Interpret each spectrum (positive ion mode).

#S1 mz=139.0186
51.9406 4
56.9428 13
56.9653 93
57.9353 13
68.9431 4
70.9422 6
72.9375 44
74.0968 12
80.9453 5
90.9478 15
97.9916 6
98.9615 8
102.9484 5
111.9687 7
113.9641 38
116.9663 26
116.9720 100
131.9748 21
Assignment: Likely inorganic or metal-containing ion. (p = 0.80). Retention time: 492 s.

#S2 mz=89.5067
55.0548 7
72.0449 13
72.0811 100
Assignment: Not annotated. Retention time: 465 s.

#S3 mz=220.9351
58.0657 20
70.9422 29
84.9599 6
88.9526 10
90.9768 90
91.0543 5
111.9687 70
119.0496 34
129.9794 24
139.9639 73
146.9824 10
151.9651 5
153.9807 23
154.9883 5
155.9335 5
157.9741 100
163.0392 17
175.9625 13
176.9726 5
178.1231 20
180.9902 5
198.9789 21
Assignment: Likely inorganic or metal-containing ion. (p = 0.80). Retention time: 535 s.

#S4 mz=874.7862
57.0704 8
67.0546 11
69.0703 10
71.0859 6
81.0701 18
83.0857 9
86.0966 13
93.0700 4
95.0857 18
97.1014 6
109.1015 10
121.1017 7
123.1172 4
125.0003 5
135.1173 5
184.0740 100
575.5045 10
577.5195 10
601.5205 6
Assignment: Fragments with one fitting formula: 109.1015 C8H13+, 95.0857 C7H11+, 86.0966 C5H12N+, 81.0701 C6H9+, 67.0546 C5H7+. Retention time: 441 s.

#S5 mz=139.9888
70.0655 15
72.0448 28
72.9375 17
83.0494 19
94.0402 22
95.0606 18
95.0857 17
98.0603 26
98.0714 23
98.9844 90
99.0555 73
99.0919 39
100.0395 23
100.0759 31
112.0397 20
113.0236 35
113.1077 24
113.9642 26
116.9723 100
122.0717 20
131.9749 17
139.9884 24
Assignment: Not annotated. Retention time: 319 s.

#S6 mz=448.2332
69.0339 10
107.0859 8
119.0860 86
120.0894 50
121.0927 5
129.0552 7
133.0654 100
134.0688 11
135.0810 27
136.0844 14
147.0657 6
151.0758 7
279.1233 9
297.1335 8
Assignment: Fragments: 133.0654 C9H9O+, 119.0860 C9H11+. C24H34NO7+; most likely C24H30O7 as [M+NH4]+. No structure assigned. (p = 0.76). Retention time: 286 s.

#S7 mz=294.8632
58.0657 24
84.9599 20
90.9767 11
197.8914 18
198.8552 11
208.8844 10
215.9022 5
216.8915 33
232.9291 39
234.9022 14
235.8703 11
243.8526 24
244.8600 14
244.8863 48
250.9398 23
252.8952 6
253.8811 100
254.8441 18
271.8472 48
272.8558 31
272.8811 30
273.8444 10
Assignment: Likely inorganic or metal-containing ion. (p = 0.80). Retention time: 501 s.

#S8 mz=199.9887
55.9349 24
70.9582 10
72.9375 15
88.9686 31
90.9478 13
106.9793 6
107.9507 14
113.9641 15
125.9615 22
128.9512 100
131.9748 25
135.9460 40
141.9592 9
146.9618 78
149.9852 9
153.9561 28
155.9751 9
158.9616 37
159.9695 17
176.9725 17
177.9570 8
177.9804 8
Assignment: Likely inorganic or metal-containing ion. (p = 0.80). Retention time: 540 s.

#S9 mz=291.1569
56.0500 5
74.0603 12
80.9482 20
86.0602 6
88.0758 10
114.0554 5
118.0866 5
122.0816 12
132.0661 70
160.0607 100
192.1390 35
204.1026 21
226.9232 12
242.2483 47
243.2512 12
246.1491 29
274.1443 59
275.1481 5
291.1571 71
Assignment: Fragments with one fitting formula: 132.0661 C5H10NO3+, 122.0816 C4H12NO3+, 88.0758 C4H10NO+, 86.0602 C4H8NO+, 74.0603 C3H8NO+. Retention time: 262 s.

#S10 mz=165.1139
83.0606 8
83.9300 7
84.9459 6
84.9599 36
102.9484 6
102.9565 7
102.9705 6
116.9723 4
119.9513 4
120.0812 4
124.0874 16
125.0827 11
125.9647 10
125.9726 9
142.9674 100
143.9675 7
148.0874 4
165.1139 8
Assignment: The ion is C8H13N4+. This scan alone may not settle the call. Some main peaks are unassigned, so the spectrum may be mixed. Retention time: 463 s.

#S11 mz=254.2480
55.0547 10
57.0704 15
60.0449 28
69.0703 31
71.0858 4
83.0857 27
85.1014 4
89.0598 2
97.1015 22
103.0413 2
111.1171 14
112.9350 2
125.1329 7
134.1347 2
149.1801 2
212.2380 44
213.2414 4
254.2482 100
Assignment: Neutral losses: C2H2O to 212.2380. Peaks explained: 212.2380 C14H30N+, 83.0857 C6H11+, 69.0703 C5H9+, 60.0449 C2H6NO+. C16H32NO+; most likely C16H31NO as [M+H]+. No structure assigned. (p = 0.81). Retention time: 452 s.

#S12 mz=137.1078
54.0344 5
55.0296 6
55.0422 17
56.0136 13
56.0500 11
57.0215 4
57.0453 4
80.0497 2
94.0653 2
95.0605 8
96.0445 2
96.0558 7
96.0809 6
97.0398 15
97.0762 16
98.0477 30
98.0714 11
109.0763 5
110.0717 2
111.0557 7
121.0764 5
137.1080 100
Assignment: Neutral losses: C2H4 to 109.0763, C3H6 to 95.0605. Best ion formula, uncertain: C8H13N2+. This spectrum alone may not be enough to confirm it. Retention time: 359 s.

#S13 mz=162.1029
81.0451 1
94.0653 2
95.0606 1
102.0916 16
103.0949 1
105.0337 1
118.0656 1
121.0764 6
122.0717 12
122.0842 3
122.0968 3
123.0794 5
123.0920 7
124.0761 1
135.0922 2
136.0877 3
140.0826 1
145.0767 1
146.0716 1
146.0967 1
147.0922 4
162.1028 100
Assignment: Neutral losses: HCN to 135.0922. The ion is C9H12N3+. (p = 0.98). Retention time: 460 s.

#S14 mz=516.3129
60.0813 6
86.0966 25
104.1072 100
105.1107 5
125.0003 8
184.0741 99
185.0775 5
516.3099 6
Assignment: A weak lead: LPC 18:4, C26H46NO7P, [M+H]+. (p = 0.70). Retention time: 284 s.

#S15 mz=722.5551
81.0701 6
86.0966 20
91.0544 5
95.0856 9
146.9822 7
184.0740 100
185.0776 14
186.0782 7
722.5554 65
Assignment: Fragments with one fitting formula: 95.0856 C7H11+, 91.0544 C7H7+, 86.0966 C5H12N+, 81.0701 C6H9+. Retention time: 398 s.

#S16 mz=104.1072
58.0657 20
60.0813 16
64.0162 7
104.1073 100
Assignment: Neutral losses: C2H6O to 58.0657. [M]+ of C5H14NO, probably Choline, C[N+](C)(C)CCO. Likely class: Organonitrogen compounds. This scan alone may not settle the call. (p = 0.88). Retention time: 292 s.
Chance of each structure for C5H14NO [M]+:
  Choline, C[N+](C)(C)CCO (88%)
  none of these (12%)

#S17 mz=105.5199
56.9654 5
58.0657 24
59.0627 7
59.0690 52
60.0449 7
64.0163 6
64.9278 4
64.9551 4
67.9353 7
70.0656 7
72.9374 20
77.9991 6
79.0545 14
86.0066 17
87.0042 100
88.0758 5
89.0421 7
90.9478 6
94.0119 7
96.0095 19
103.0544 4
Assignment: Unassigned. Retention time: 484 s.

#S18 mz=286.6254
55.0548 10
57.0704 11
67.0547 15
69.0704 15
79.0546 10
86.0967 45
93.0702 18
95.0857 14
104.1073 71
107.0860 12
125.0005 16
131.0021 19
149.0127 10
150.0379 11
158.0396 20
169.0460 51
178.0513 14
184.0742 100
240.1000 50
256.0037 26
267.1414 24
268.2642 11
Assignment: Fragments with one fitting formula: 86.0967 C5H12N+, 79.0546 C6H7+, 69.0704 C5H9+, 67.0547 C5H7+, 57.0704 C4H9+. Retention time: 294 s.

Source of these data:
Species: Mus musculus
Acquired on: Q Exactive
Preparation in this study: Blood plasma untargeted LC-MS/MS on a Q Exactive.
Sample metadata: time: 10 weeks; material: blood plasma
Project: 2017 Mouse intermittent hypoxia (IH) - Blood plasma
